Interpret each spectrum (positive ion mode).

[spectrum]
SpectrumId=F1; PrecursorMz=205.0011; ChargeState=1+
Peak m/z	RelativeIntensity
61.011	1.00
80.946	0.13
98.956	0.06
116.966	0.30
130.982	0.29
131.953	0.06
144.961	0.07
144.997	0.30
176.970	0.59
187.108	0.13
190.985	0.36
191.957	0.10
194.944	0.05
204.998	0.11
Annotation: Reads as inorganic or metal-containing ion. Estimated probability 0.80. RT 0.9 min.

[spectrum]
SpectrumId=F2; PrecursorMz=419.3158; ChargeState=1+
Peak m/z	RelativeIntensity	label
57.071	0.45	C4H9+
60.934	0.05
71.086	1.00	C5H11+
85.102	0.42	C6H13+
149.024	0.79	C8H5O3+
224.853	0.06
315.757	0.07
Annotation: Likely formula C26H42O4 ([M+H]+, ion C26H43O4+). Likely class: Benzene and substituted derivatives. Estimated probability 0.97. RT 0.8 min.
Structure candidates for C26H42O4 [M+H]+, most likely first: Diisononyl phthalate, CC(C)CCCCCCOC(=O)c1ccccc1C(=O)OCCCCCCC(C)C (30%); Bis(3,5,5-trimethylhexyl) phthalate, CC(CCOC(=O)c1ccccc1C(=O)OCCC(C)CC(C)(C)C)CC(C)(C)C (5%); bis(2,4-dimethylheptyl) benzene-1,2-dicarboxylate, CCCC(C)CC(C)COC(=O)c1ccccc1C(=O)OCC(C)CC(C)CCC (3%); not listed (62%)

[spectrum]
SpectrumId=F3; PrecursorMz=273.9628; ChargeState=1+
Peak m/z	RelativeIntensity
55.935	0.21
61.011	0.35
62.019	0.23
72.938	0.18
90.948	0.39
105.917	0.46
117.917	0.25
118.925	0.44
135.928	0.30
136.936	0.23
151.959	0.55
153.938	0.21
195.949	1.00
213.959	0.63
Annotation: Reads as inorganic or metal-containing ion. Estimated probability 0.80. RT 0.6 min.

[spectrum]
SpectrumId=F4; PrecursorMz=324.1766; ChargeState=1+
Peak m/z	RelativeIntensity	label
68.050	0.03
84.045	0.08	C4H6NO+
102.055	0.13	C4H8NO2+
110.061	0.03
115.039	0.07	C5H7O3+
126.055	0.02
144.066	0.15	C6H10NO3+
145.097	0.09	C6H13N2O2+
162.076	0.27	C6H12NO4+
163.108	1.00	C6H15N2O3+
187.108	0.04
205.119	0.07	C8H17N2O4+
246.940	0.02
263.943	0.02
Annotation: Likely formula C12H25N3O7 ([M+H]+, ion C12H26N3O7+). Likely class: Organooxygen compounds. Estimated probability 0.99. RT 0.8 min.
Structure candidates for C12H25N3O7 [M+H]+, most likely first: 4-O-(6-Amino-6-deoxy-glucopyranosyl)-2-deoxy-streptamine, NCC1OC(OC2C(N)CC(N)C(O)C2O)C(O)C(O)C1O (27%); Paromamine, NC1CC(N)C(OC2OC(CO)C(O)C(O)C2N)C(O)C1O (21%); Tobramycin, fragment AB or degraded, NC1CC(N)C(OC2OC(CO)C(O)C(N)C2O)C(O)C1O (10%); not listed (42%)

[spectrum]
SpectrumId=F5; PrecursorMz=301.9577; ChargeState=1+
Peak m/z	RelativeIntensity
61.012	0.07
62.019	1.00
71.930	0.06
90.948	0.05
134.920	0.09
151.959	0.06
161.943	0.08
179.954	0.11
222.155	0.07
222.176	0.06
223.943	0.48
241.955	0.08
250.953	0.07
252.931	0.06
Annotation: Reads as inorganic or metal-containing ion. Estimated probability 0.80. RT 0.9 min.

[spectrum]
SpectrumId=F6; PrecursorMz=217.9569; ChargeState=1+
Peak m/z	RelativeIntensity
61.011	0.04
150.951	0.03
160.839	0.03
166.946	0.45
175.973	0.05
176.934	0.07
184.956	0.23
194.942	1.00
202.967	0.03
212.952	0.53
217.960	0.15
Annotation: Reads as inorganic or metal-containing ion. Estimated probability 0.80. RT 0.9 min.

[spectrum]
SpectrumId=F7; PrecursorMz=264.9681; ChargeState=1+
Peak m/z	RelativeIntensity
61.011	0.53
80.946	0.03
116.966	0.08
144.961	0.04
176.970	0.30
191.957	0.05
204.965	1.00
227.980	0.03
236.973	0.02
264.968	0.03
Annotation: Reads as inorganic or metal-containing ion. Estimated probability 0.80. RT 0.6 min.

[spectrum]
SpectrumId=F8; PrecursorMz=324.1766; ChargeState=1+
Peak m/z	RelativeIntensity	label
68.050	0.03
84.045	0.05	C4H6NO+
102.055	0.13	C4H8NO2+
115.039	0.08	C5H7O3+
144.066	0.15	C6H10NO3+
145.097	0.11	C6H13N2O2+
162.076	0.23	C6H12NO4+
163.108	1.00	C6H15N2O3+
170.127	0.02
173.093	0.03
205.117	0.03
261.162	0.02
Annotation: Likely formula C12H25N3O7 ([M+H]+, ion C12H26N3O7+). Likely class: Organooxygen compounds. Estimated probability 0.99. RT 0.6 min.
Structure candidates for C12H25N3O7 [M+H]+, most likely first: 4-O-(6-Amino-6-deoxy-glucopyranosyl)-2-deoxy-streptamine, NCC1OC(OC2C(N)CC(N)C(O)C2O)C(O)C(O)C1O (27%); Paromamine, NC1CC(N)C(OC2OC(CO)C(O)C(O)C2N)C(O)C1O (21%); Tobramycin, fragment AB or degraded, NC1CC(N)C(OC2OC(CO)C(O)C(N)C2O)C(O)C1O (10%); not listed (42%)

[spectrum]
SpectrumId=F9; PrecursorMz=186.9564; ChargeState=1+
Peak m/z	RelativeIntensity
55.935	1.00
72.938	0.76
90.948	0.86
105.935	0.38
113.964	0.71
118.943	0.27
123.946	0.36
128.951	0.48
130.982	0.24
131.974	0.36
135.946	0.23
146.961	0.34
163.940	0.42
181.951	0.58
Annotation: Reads as inorganic or metal-containing ion. Estimated probability 0.80. RT 0.6 min.

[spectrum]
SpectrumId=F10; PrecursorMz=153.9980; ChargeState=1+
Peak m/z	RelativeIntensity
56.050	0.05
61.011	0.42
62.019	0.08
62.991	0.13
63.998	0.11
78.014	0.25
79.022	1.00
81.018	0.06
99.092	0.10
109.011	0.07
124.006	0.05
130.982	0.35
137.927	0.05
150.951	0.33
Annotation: Reads as inorganic or metal-containing ion. A better scan would help confirm this. Estimated probability 0.78. RT 0.6 min.

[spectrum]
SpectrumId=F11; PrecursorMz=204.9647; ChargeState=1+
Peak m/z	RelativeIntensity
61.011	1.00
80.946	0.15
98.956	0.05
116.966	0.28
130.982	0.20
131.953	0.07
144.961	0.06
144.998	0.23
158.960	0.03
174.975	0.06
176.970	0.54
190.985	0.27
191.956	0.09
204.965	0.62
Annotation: Reads as inorganic or metal-containing ion. Estimated probability 0.80. RT 0.7 min.

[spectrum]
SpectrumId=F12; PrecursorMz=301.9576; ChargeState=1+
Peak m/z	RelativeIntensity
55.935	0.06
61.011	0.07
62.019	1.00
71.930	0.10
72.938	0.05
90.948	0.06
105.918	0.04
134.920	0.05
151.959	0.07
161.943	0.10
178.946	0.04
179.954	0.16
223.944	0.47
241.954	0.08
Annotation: Reads as inorganic or metal-containing ion. Estimated probability 0.80. RT 0.7 min.

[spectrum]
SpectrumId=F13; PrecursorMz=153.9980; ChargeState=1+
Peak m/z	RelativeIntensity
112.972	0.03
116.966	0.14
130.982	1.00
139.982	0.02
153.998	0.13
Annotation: Reads as inorganic or metal-containing ion. Estimated probability 0.80. RT 0.5 min.

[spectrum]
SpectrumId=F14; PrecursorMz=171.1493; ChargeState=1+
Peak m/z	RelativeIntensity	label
55.055	0.09	C4H7+
72.045	0.85	C3H6NO+ (loss of C6H13N)
83.086	0.24	C6H11+ (loss of C3H8N2O)
89.071	1.00	C3H9N2O+ (loss of C6H10)
130.966	0.04
148.977	0.10
171.149	0.86	precursor
Annotation: Likely formula C9H18N2O ([M+H]+, ion C9H19N2O+). Estimated probability 0.90. RT 0.5 min.
Structure candidates for C9H18N2O [M+H]+, most likely first: 3-Cyclohexyl-1,1-dimethylurea, CN(C)C(=O)NC1CCCCC1 (14%); not listed (86%)

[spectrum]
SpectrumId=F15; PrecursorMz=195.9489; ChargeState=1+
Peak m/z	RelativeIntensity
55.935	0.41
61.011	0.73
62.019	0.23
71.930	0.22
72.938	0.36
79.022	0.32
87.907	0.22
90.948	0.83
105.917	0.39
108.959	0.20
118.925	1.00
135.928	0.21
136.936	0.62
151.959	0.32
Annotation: Reads as inorganic or metal-containing ion. Estimated probability 0.80. RT 0.7 min.

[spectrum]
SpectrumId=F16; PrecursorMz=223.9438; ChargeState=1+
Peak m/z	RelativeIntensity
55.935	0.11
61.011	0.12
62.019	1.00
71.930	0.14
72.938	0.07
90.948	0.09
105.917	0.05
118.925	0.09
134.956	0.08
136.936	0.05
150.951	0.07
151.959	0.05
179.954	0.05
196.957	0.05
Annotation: Reads as inorganic or metal-containing ion. Estimated probability 0.80. RT 0.7 min.

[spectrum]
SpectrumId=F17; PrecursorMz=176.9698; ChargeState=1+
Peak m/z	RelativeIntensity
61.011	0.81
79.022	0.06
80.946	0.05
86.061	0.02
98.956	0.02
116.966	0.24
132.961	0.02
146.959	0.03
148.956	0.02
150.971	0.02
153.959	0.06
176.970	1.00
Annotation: Reads as inorganic or metal-containing ion. Estimated probability 0.80. RT 0.6 min.

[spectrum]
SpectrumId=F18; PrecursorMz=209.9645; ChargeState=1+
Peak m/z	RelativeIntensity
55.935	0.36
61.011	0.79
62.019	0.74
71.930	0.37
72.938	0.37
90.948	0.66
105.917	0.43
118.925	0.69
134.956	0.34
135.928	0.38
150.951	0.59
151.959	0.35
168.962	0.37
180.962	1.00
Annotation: Reads as inorganic or metal-containing ion. Estimated probability 0.80. RT 0.8 min.

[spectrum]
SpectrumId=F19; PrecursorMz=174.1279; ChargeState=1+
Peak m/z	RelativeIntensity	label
55.935	0.03
61.011	0.04
118.065	0.08	C8H8N+ (loss of C4H8)
129.953	0.02
132.081	0.29	C9H10N+ (loss of C3H6)
144.081	0.04	C10H10N+ (loss of C2H6)
145.088	0.05	C10H11N+•
158.097	0.03	C11H12N+ (loss of CH4)
159.104	0.07	C11H13N+•
174.128	1.00	precursor
Annotation: [M+H]+ of C12H15N; probably 2,2,4-Trimethyl-1,2-dihydroquinoline, CC1=CC(C)(C)Nc2ccccc21 or a near isomer. Likely class: Quinolines and derivatives. Estimated probability 0.71. RT 0.8 min.
Structure candidates for C12H15N [M+H]+, most likely first: 2,2,4-Trimethyl-1,2-dihydroquinoline, CC1=CC(C)(C)Nc2ccccc21 (42%); not listed (58%)

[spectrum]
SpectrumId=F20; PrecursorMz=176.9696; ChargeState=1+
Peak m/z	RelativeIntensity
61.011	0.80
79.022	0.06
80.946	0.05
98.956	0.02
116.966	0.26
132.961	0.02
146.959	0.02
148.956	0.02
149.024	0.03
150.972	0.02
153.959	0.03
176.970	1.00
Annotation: Reads as inorganic or metal-containing ion. Estimated probability 0.80. RT 0.8 min.

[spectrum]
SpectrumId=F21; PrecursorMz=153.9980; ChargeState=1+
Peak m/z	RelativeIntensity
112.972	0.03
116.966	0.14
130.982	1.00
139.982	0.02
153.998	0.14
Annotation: Reads as inorganic or metal-containing ion. Estimated probability 0.80. RT 0.8 min.

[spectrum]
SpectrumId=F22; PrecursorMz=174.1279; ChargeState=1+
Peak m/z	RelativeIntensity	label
57.071	0.02	C4H9+
89.964	0.02
118.065	0.07	C8H8N+ (loss of C4H8)
130.065	0.02	C9H8N+ (loss of C3H8)
132.081	0.26	C9H10N+ (loss of C3H6)
145.088	0.05	C10H11N+•
158.097	0.04	C11H12N+ (loss of CH4)
159.104	0.08	C11H13N+•
171.999	0.02
174.128	1.00	precursor
Annotation: Likely formula C12H15N ([M+H]+, ion C12H16N+). Estimated probability 0.79. RT 0.5 min.
Structure candidates for C12H15N [M+H]+, most likely first: 2,2,4-Trimethyl-1,2-dihydroquinoline, CC1=CC(C)(C)Nc2ccccc21 (34%); 3-tert-butyl-1H-indole, CC(C)(C)c1c[nH]c2ccccc12 (6%); 2-tert-butyl-3H-indole, CC(C)(C)C1=Nc2ccccc2C1 (4%); not listed (56%)

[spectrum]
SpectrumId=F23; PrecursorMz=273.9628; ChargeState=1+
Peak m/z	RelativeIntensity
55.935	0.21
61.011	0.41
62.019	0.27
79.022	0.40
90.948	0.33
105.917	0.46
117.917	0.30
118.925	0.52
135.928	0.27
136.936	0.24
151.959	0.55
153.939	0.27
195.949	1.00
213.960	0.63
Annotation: Reads as inorganic or metal-containing ion. Estimated probability 0.80. RT 0.9 min.

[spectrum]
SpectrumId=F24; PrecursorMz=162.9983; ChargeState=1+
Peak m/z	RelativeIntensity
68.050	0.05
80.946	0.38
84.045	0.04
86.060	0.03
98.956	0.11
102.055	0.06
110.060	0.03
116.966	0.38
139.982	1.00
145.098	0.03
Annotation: Reads as inorganic or metal-containing ion. Estimated probability 0.80. RT 0.6 min.

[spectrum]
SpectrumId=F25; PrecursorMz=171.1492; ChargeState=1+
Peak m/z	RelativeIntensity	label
55.055	0.07	C4H7+
61.011	0.03
72.045	0.93	C3H6NO+ (loss of C6H13N)
74.931	0.07
83.086	0.24	C6H11+ (loss of C3H8N2O)
89.071	1.00	C3H9N2O+ (loss of C6H10)
137.928	0.04
152.951	0.04
155.893	0.02
157.011	0.02
171.149	0.88	precursor
Annotation: Likely formula C9H18N2O ([M+H]+, ion C9H19N2O+). Estimated probability 0.89. RT 0.7 min.
Structure candidates for C9H18N2O [M+H]+, most likely first: 3-Cyclohexyl-1,1-dimethylurea, CN(C)C(=O)NC1CCCCC1 (14%); not listed (86%)

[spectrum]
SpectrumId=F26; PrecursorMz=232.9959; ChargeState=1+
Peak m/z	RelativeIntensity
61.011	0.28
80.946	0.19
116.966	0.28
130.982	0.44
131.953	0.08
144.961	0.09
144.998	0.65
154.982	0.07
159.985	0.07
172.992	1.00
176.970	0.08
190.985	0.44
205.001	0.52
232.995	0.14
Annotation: Reads as inorganic or metal-containing ion. A better scan would help confirm this. Estimated probability 0.78. RT 0.8 min.

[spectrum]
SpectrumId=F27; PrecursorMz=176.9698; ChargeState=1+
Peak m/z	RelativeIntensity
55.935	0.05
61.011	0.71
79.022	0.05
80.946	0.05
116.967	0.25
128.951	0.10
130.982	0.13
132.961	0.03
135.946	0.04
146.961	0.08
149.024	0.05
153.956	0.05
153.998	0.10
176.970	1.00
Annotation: Reads as inorganic or metal-containing ion. Estimated probability 0.80. RT 0.9 min.

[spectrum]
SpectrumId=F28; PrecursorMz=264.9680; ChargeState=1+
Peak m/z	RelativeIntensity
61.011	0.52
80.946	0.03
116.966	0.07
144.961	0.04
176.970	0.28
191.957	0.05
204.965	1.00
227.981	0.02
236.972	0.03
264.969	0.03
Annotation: Reads as inorganic or metal-containing ion. Estimated probability 0.80. RT 0.8 min.

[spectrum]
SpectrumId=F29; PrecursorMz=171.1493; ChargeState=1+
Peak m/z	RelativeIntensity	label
55.055	0.08	C4H7+
69.070	0.03
72.045	0.97	C3H6NO+ (loss of C6H13N)
83.086	0.25	C6H11+ (loss of C3H8N2O)
89.071	1.00	C3H9N2O+ (loss of C6H10)
89.940	0.03
107.951	0.04
125.961	0.02
130.966	0.05
148.977	0.14
171.149	0.92	precursor
Annotation: Likely formula C9H18N2O ([M+H]+, ion C9H19N2O+). Estimated probability 0.90. RT 0.6 min.
Structure candidates for C9H18N2O [M+H]+, most likely first: 3-Cyclohexyl-1,1-dimethylurea, CN(C)C(=O)NC1CCCCC1 (14%); not listed (86%)

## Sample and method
Instrument: Q Exactive HF
Preparation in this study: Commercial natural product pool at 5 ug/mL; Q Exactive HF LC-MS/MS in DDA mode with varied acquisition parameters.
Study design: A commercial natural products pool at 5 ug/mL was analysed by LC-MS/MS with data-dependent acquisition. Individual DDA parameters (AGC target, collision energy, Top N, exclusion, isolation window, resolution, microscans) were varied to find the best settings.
Run details: method: DDA, microscans 2; material: commercial natural products pool; dose: 5 ug/mL
Project: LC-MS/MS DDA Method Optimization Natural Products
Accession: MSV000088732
